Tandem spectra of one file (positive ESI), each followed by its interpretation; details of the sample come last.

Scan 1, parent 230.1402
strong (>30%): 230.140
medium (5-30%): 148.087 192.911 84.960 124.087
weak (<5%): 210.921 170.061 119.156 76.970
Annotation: Ion formula probably C12H16N5+. A better scan would help confirm this. Elutes at 7.4 min.

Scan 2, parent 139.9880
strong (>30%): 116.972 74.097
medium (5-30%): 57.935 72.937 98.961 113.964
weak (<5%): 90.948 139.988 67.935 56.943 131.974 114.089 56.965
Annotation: Likely inorganic or metal-containing ion. Elutes at 7.4 min.

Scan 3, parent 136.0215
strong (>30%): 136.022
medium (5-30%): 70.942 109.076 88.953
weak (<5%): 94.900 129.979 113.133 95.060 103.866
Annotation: Likely inorganic or metal-containing ion. Elutes at 7.4 min.

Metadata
MS platform: Q Exactive
Sample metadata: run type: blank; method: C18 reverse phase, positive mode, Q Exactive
Title: ONR Primary - Stool
